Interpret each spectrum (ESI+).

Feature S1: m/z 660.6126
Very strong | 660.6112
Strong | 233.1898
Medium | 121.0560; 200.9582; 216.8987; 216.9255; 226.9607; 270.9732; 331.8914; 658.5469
Likely inorganic or metal-containing ion. Estimated probability 0.65. Elutes at 9.2 min.

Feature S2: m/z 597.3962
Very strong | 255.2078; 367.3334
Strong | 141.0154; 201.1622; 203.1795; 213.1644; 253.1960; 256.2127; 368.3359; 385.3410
Not annotated. Elutes at 4.7 min.

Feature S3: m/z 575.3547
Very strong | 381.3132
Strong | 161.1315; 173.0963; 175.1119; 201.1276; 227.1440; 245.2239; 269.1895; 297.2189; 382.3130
Low-mass fragments fit 161.1315 C12H17+. Elutes at 5.9 min.

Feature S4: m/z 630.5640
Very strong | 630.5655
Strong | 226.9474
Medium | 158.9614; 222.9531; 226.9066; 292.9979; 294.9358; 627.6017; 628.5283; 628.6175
Likely inorganic or metal-containing ion. Estimated probability 0.65. Elutes at 12.0 min.

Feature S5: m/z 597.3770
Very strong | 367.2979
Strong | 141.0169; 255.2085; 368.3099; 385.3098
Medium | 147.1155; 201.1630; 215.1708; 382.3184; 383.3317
Tentative composition C36H53O7+. Estimated probability 0.56. Elutes at 5.2 min.
Peaks:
  385.3098 C26H41O2+
  367.2979 C26H39O+
  255.2085 C19H27+
  201.1630 C15H21+
  147.1155 C11H15+
  141.0169 C6H5O4+

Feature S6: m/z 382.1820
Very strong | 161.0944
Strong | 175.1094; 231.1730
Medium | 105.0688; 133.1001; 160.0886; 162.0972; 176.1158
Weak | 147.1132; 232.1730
Low-mass fragments fit 133.1001 C10H13+, 105.0688 C8H9+. Elutes at 7.6 min.

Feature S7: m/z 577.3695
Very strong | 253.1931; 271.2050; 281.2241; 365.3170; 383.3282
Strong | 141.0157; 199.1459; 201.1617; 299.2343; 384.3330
Tentative composition C33H53O8+. A better scan would help confirm this. Estimated probability 0.73. Elutes at 5.1 min.
Candidates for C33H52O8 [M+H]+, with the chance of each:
  calcidiol 3-O-(beta-glucuronide), C=C1CCC(OC2OC(C(=O)O)C(O)C(O)C2O)CC1=CC=C1CCCC2(C)C1CCC2C(C)CCCC(C)(C)O: 20%
  not listed: 80%
Peaks:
  383.3282 C27H43O+ loss of C6H10O7
  365.3170 C27H41+
  299.2343 C21H31O+
  281.2241 C21H29+
  271.2050 C19H27O+
  253.1931 C19H25+
  201.1617 C15H21+

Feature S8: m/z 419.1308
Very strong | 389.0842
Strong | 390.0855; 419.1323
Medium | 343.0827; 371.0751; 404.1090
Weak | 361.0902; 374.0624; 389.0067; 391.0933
Tentatively 7-Hydroxy-3,3',4',5,6,8-hexamethoxyflavone, COc1ccc(-c2oc3c(OC)c(O)c(OC)c(OC)c3c(=O)c2OC)cc1OC or a related isomer (C21H22O9, [M+H]+). Class: Flavonoids. Estimated probability 0.53. Elutes at 4.4 min.
Candidates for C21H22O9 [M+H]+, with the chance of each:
  COc1ccc(-c2oc3c(OC)c(OC)c(OC)c(O)c3c(=O)c2OC)cc1OC: 30%
  Natsudaidain, COc1ccc(-c2oc3c(OC)c(OC)c(OC)c(OC)c3c(=O)c2O)cc1OC: 7%
  7-Hydroxy-3,3',4',5,6,8-hexamethoxyflavone, COc1ccc(-c2oc3c(OC)c(O)c(OC)c(OC)c3c(=O)c2OC)cc1OC: 5%
  Gardenin A, COc1cc(-c2cc(=O)c3c(O)c(OC)c(OC)c(OC)c3o2)cc(OC)c1OC: 3%
  not listed: 55%
Peaks:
  419.1323 C21H23O9+ (precursor)
  404.1090 C20H20O9+•
  389.0842 C19H17O9+ loss of C2H6
  371.0751 C19H15O8+ loss of C2H8O
  361.0902 C18H17O8+ loss of C3H6O

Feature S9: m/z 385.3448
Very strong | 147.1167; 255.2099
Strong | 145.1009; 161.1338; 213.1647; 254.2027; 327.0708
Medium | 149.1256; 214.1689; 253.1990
The ion is C27H45O+. Elutes at 4.7 min.

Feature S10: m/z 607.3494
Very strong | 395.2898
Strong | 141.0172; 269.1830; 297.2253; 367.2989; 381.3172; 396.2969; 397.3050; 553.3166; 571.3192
Mass differences fit 3 H2O to 553.3166. Elutes at 5.3 min.

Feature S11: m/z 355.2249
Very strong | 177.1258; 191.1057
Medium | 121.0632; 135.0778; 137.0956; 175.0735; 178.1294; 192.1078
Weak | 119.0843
Ranked ion formulas (unconfirmed): C21H32NaO3+ 0.18. Low-mass fragments fit 137.0956 C9H13O+. Elutes at 6.7 min.

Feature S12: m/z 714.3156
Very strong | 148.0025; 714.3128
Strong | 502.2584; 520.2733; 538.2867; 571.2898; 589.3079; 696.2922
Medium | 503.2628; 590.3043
C32H53NNaO13S+; most likely C32H53NO13S as [M+Na]+. No structure assigned. Class: Steroids and steroid derivatives. This ion alone may not settle the call. Estimated probability 0.82. Elutes at 3.8 min.

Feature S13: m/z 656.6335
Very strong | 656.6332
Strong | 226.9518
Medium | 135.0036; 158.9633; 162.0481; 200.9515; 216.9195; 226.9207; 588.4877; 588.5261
Likely inorganic or metal-containing ion. Estimated probability 0.65. Elutes at 10.0 min.

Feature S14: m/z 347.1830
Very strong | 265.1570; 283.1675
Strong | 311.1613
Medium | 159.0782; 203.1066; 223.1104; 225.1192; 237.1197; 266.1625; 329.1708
Tentative composition C20H27O5+. A better scan would help confirm this. Estimated probability 0.78. Elutes at 3.6 min.
Peaks:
  311.1613 C20H23O3+ loss of 2 H2O
  283.1675 C19H23O2+ loss of CH2O2 + H2O
  265.1570 C19H21O+ loss of CH6O4
  203.1066 C13H15O2+ loss of C7H12O3

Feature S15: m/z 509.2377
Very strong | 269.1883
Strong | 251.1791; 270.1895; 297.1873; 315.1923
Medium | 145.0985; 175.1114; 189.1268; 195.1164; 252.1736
C26H37O10+; most likely C26H36O10 as [M+H]+. No structure assigned. Estimated probability 0.76. Elutes at 3.7 min.
Peaks:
  315.1923 C20H27O3+ loss of C6H10O7
  269.1883 C19H25O+
  251.1791 C19H23+
  195.1164 C15H15+
  189.1268 C13H17O+
  175.1114 C12H15O+

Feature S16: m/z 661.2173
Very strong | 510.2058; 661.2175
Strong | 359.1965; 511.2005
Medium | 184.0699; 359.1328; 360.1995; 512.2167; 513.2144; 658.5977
Ranked ion formulas (unconfirmed): C30H39N4O9P2+ 0.09. Elutes at 7.8 min.

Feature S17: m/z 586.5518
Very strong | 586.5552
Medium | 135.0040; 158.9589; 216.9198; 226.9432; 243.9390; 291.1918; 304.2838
Likely inorganic or metal-containing ion. Estimated probability 0.65. Elutes at 10.2 min.

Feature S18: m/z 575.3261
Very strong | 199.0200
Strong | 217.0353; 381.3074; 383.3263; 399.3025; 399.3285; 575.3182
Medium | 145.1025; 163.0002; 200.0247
Not annotated. Elutes at 5.4 min.

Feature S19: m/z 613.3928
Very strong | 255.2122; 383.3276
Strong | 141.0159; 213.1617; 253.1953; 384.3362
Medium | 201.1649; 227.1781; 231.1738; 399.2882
C33H57O10+; most likely C33H56O10 as [M+H]+. No structure assigned. Class: Steroids and steroid derivatives. Estimated probability 0.80. Elutes at 4.2 min.
Candidates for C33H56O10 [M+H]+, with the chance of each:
  cholestane-3,7,12,25-tetrol-3-glucuronide, CC(CCCC(C)(C)O)C1CCC2C3C(O)CC4CC(OC5OC(C(=O)O)C(O)C(O)C5O)CCC4(C)C3CC(O)C12C: 30%
  not listed: 70%
Peaks:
  384.3362 C27H44O+•
  383.3276 C27H43O+
  231.1738 C16H23O+
  227.1781 C17H23+
  213.1617 C16H21+

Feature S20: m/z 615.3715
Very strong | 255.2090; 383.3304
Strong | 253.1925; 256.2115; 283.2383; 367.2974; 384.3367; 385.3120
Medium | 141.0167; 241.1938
Unknown. Elutes at 4.2 min.

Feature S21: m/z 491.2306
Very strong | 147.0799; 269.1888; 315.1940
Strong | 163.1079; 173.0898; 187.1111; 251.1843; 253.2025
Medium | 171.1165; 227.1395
Low-mass fragments fit 171.1165 C13H15+. Elutes at 4.2 min.

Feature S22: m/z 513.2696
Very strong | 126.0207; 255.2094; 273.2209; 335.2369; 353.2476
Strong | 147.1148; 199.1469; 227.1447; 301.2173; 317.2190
Tentative composition C26H42NO7S+. What was isolated is the M+1 isotope of that ion. Estimated probability 0.90. Elutes at 4.0 min.

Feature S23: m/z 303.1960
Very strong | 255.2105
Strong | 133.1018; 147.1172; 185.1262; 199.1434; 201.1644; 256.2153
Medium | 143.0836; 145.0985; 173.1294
Unknown. Elutes at 5.5 min.

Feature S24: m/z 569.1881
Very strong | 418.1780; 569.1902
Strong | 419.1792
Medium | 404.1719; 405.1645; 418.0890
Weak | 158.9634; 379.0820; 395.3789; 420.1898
Ranked ion formulas (unconfirmed): C30H30N2NaO8+ 0.20. Elutes at 7.7 min.

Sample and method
Source given for the study: animalia
MS platform: maXis
Preparation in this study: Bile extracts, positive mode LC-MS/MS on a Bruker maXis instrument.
Method: positive mode LC-MS/MS, maXis
Material: bile
Data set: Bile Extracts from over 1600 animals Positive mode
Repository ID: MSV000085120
